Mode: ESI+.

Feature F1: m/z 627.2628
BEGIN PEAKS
73.0287 Th / 313 <C3H5O2+>
79.0545 Th / 570 <C6H7+>
81.0337 Th / 614 <C5H5O+>
81.0701 Th / 375 <C6H9+>
83.0493 Th / 492 <C5H7O+>
87.0442 Th / 391 <C4H7O2+>
89.0599 Th / 999 <C4H9O2+>
91.0543 Th / 455 <C7H7+>
93.0700 Th / 345 <C7H9+>
95.0493 Th / 292 <C6H7O+>
105.0701 Th / 436 <C8H9+>
117.0699 Th / 286 <C9H9+>
119.0856 Th / 334 <C9H11+>
131.0857 Th / 421 <C10H11+>
133.0860 Th / 424
145.1014 Th / 304 <C11H13+>
241.1796 Th / 292 <C14H25O3+>
627.2596 Th / 280 <precursor>
END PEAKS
Tentative composition C28H44NaO14+. Another ion of the same compound would help confirm this. (p = 0.58). RT 5.1 min.

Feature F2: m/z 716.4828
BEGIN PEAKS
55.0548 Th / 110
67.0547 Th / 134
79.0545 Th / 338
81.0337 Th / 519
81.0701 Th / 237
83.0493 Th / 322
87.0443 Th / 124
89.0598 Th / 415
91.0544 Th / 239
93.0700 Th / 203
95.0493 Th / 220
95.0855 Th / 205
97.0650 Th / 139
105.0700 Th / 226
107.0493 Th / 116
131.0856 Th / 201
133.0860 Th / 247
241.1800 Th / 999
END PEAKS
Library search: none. Tentative formulas, best first: C40H66N3O8+ (score 0.14, explains 100%); C38H71NO9P+ (score 0.13, explains 100%). Fragments with one fitting formula: 131.0856 C10H11+, 107.0493 C7H7O+, 105.0700 C8H9+, 97.0650 C6H9O+, 95.0855 C7H11+, 95.0493 C6H7O+, 93.0700 C7H9+, 91.0544 C7H7+, 89.0598 C4H9O2+, 87.0443 C4H7O2+, 83.0493 C5H7O+, 81.0701 C6H9+, 81.0337 C5H5O+, 79.0545 C6H7+, 67.0547 C5H7+, 55.0548 C4H7+. Possible markers: 91.0544 (benzyl or tropylium), 89.0598 (polyethylene glycol unit). RT 5.1 min.

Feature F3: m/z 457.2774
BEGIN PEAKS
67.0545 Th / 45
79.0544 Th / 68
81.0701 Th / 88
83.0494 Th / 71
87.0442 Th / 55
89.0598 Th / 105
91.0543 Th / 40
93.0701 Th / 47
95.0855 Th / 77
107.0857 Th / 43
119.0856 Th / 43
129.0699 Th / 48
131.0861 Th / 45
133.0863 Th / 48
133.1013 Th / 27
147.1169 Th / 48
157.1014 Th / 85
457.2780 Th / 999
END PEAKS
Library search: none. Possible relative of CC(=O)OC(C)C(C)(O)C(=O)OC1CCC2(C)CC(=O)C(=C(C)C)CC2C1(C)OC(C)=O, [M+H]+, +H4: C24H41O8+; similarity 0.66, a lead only. Tentative formulas, best first: C24H41O8+ (score 0.25, explains 100%). Fragments with one fitting formula: 157.1014 C12H13+, 147.1169 C11H15+, 131.0861 C10H11+, 129.0699 C10H9+, 119.0856 C9H11+, 107.0857 C8H11+, 95.0855 C7H11+, 93.0701 C7H9+, 91.0543 C7H7+, 89.0598 C4H9O2+, 87.0442 C4H7O2+, 83.0494 C5H7O+, 81.0701 C6H9+, 79.0544 C6H7+, 67.0545 C5H7+. Possible markers: 91.0543 (benzyl or tropylium), 89.0598 (polyethylene glycol unit). RT 5.1 min.

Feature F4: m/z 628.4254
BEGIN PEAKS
67.0547 Th / 52 <C5H7+>
71.0494 Th / 65 <C4H7O+>
79.0544 Th / 96 <C6H7+>
81.0337 Th / 129 <C5H5O+>
81.0701 Th / 81 <C6H9+>
83.0493 Th / 103 <C5H7O+>
87.0441 Th / 78 <C4H7O2+>
89.0598 Th / 288 <C4H9O2+>
91.0542 Th / 79 <C7H7+>
93.0699 Th / 70 <C7H9+>
95.0491 Th / 71 <C6H7O+>
95.0856 Th / 89 <C7H11+>
105.0700 Th / 58 <C8H9+>
107.0492 Th / 46 <C7H7O+>
131.0858 Th / 54 <C10H11+>
133.0860 Th / 146
241.1800 Th / 999 <C14H25O3+>
242.1837 Th / 70
END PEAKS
Likely formula C30H58O12 ([M+NH4]+, ion C30H62NO12+). (p = 0.79). RT 5.1 min.

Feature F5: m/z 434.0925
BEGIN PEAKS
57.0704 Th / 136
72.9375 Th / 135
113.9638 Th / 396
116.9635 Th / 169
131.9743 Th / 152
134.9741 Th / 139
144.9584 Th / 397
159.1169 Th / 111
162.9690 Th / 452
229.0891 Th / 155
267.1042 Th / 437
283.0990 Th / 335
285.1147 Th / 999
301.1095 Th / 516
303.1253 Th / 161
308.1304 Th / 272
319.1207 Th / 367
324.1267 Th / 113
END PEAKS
Reads as iron adduct ion (FeC16H28NO7S+). (p = 0.51). RT 5.1 min.

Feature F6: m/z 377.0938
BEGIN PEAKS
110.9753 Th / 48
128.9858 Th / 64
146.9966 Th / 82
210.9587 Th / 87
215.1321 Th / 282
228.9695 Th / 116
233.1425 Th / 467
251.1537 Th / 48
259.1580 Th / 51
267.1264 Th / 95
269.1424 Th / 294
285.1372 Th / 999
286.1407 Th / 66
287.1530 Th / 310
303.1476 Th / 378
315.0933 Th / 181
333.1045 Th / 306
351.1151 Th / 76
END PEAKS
Reads as calcium adduct ion (CaC14H25O7S+). (p = 0.50). RT 5.1 min.

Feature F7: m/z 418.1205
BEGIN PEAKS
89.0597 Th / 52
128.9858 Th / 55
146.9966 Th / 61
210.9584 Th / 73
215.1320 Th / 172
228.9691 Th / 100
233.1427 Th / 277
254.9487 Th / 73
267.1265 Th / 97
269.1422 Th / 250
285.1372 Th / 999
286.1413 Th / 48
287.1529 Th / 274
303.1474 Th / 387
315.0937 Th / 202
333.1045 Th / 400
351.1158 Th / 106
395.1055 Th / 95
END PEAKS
Reads as metal adduct ion. (p = 0.57). RT 5.1 min.

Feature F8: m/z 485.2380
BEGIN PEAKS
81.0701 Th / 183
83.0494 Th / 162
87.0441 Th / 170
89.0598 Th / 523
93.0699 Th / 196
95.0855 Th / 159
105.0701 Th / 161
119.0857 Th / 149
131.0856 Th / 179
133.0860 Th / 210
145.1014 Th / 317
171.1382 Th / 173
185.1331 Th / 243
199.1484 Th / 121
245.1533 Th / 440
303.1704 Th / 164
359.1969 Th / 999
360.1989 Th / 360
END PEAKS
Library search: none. No formula scored well. Fragments with one fitting formula: 171.1382 C10H19O2+, 145.1014 C11H13+, 131.0856 C10H11+, 119.0857 C9H11+, 105.0701 C8H9+, 95.0855 C7H11+, 93.0699 C7H9+, 89.0598 C4H9O2+, 87.0441 C4H7O2+, 83.0494 C5H7O+, 81.0701 C6H9+. Possible markers: 89.0598 (polyethylene glycol unit). RT 5.1 min.

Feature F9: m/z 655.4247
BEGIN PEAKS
55.0548 Th / 87 <C4H7+>
67.0546 Th / 113 <C5H7+>
71.0495 Th / 143 <C4H7O+>
79.0545 Th / 245 <C6H7+>
81.0337 Th / 303 <C5H5O+>
81.0701 Th / 166 <C6H9+>
83.0493 Th / 209 <C5H7O+>
87.0442 Th / 89 <C4H7O2+>
89.0598 Th / 419 <C4H9O2+>
91.0542 Th / 130 <C7H7+>
93.0700 Th / 141 <C7H9+>
95.0493 Th / 139 <C6H7O+>
95.0856 Th / 160 <C7H11+>
105.0701 Th / 131 <C8H9+>
119.0857 Th / 83 <C9H11+>
131.0856 Th / 135 <C10H11+>
133.0860 Th / 170
241.1801 Th / 999 <C14H25O3+>
END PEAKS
Tentative composition C32H63O13+. Another ion of the same compound would help confirm this. (p = 0.75). RT 5.1 min.

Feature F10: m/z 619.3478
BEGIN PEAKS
73.0287 Th / 115 <C3H5O2+>
79.0544 Th / 233 <C6H7+>
81.0336 Th / 286 <C5H5O+>
81.0701 Th / 157 <C6H9+>
83.0494 Th / 180 <C5H7O+>
87.0442 Th / 153 <C4H7O2+>
89.0598 Th / 363
91.0543 Th / 133 <C7H7+>
93.0700 Th / 152 <C7H9+>
95.0494 Th / 122 <C6H7O+>
95.0856 Th / 116 <C7H11+>
105.0701 Th / 124 <C8H9+>
133.0861 Th / 208
148.0733 Th / 197 <C7H11NNaO+>
171.1385 Th / 137 <C10H19O2+>
202.0840 Th / 803 <C10H13NNaO2+>
315.1677 Th / 999
327.1669 Th / 173
END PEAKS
[M+Na]+ of C33H48N4O6, probably Stercobilinogen, CCC1C(=O)NC(Cc2[nH]c(Cc3[nH]c(CC4NC(=O)C(C)C4CC)c(C)c3CCC(=O)O)c(CCC(=O)O)c2C)C1C. A better scan would help confirm this. (p = 0.70). RT 5.2 min.
Candidates for C33H48N4O6 [M+Na]+, with the chance of each: 70% Stercobilinogen, CCC1C(=O)NC(Cc2[nH]c(Cc3[nH]c(CC4NC(=O)C(C)C4CC)c(C)c3CCC(=O)O)c(CCC(=O)O)c2C)C1C; 30% something else

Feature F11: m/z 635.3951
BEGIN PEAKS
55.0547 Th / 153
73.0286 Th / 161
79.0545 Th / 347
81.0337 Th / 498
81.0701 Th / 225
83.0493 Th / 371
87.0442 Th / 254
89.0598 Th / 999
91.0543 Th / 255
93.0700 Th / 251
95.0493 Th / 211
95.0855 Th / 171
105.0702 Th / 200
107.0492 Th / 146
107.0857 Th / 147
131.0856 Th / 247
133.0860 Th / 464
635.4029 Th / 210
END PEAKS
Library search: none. No formula scored well. Fragments with one fitting formula: 131.0856 C10H11+, 107.0857 C8H11+, 107.0492 C7H7O+, 105.0702 C8H9+, 95.0855 C7H11+, 95.0493 C6H7O+, 93.0700 C7H9+, 91.0543 C7H7+, 89.0598 C4H9O2+, 87.0442 C4H7O2+, 83.0493 C5H7O+, 81.0701 C6H9+, 81.0337 C5H5O+, 79.0545 C6H7+, 73.0286 C3H5O2+, 55.0547 C4H7+. Possible markers: 91.0543 (benzyl or tropylium), 89.0598 (polyethylene glycol unit). RT 5.2 min.

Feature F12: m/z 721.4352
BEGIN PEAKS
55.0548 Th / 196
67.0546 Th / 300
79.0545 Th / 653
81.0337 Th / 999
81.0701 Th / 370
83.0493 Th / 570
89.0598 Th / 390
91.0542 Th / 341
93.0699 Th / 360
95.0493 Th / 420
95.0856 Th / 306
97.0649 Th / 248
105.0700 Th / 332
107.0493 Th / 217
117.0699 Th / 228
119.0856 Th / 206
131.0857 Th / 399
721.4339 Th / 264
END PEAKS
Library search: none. Tentative formulas, best first: C36H65O14+ (score 0.49, explains 100%). Fragments with one fitting formula: 131.0857 C10H11+, 119.0856 C9H11+, 117.0699 C9H9+, 107.0493 C7H7O+, 105.0700 C8H9+, 97.0649 C6H9O+, 95.0856 C7H11+, 95.0493 C6H7O+, 93.0699 C7H9+, 91.0542 C7H7+, 89.0598 C4H9O2+, 83.0493 C5H7O+, 81.0701 C6H9+, 81.0337 C5H5O+, 79.0545 C6H7+, 67.0546 C5H7+, 55.0548 C4H7+. Possible markers: 91.0542 (benzyl or tropylium), 89.0598 (polyethylene glycol unit). RT 5.2 min.

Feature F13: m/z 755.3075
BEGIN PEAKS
67.0546 Th / 309 <C5H7+>
79.0545 Th / 786 <C6H7+>
81.0337 Th / 999 <C5H5O+>
81.0701 Th / 354 <C6H9+>
83.0493 Th / 568 <C5H7O+>
89.0599 Th / 359 <C4H9O2+>
91.0543 Th / 502 <C7H7+>
93.0699 Th / 421 <C7H9+>
95.0492 Th / 595 <C6H7O+>
95.0856 Th / 267 <C7H11+>
97.0649 Th / 244 <C6H9O+>
105.0700 Th / 477 <C8H9+>
107.0490 Th / 269 <C7H7O+>
117.0700 Th / 293 <C9H9+>
119.0857 Th / 255 <C9H11+>
121.0650 Th / 189 <C8H9O+>
129.0699 Th / 280 <C10H9+>
131.0857 Th / 490 <C10H11+>
END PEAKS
Tentative composition C34H52NaO17+. Another ion of the same compound would help confirm this. (p = 0.64). RT 5.2 min.

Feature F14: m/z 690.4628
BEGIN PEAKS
57.0703 Th / 35
89.0598 Th / 190 <C4H9O2+ (*CCOCCO)>
133.0860 Th / 102
171.1380 Th / 999 <C10H19O2+ (*CCOC(=O)CCCCCCC)>
172.1413 Th / 50
END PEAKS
[M+NH4]+ of C32H64O14, probably CCCCCCCC(=O)OCCOCCOCCOCCOCCOCCOCCOCCOCCOCCOCCOCCO. Likely class: Fatty Acyls. (p = 0.76). RT 5.3 min.
Candidates for C32H64O14 [M+NH4]+, with the chance of each: 76% CCCCCCCC(=O)OCCOCCOCCOCCOCCOCCOCCOCCOCCOCCOCCOCCO; 24% something else

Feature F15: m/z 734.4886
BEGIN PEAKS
57.0704 Th / 38
87.0442 Th / 25
89.0598 Th / 209 <C4H9O2+ (*CCOCCO)>
133.0860 Th / 107
171.1381 Th / 999 <C10H19O2+ (*CCOC(=O)CCCCCCC)>
172.1414 Th / 42
177.1122 Th / 26
END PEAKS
[M+NH4]+ of C34H68O15, probably CCCCCCCC(=O)OCCOCCOCCOCCOCCOCCOCCOCCOCCOCCOCCOCCOCCO. (p = 0.73). RT 5.3 min.
Candidates for C34H68O15 [M+NH4]+, with the chance of each: 73% CCCCCCCC(=O)OCCOCCOCCOCCOCCOCCOCCOCCOCCOCCOCCOCCOCCO; 4% CCCCC(CC)C(=O)OCCOCCOCCOCCOCCOCCOCCOCCOCCOCCOCCOCCOCCO; 23% something else

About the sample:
Species: Homo sapiens
Mass spectrometer: Q Exactive
Study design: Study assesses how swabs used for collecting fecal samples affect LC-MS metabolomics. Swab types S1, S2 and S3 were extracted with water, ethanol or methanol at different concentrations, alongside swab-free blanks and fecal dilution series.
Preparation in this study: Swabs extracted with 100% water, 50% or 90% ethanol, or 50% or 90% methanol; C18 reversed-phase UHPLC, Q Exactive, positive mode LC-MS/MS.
Run details: method: C18 RP-UHPLC Q Exactive positive; swab type: S1; extract: 50% ethanol; material: feces
Project: Mass Spectrometric Assessment of Swabs Used for Sample Collection
Keywords: Swab, metabolomics, GNPS, feces
MassIVE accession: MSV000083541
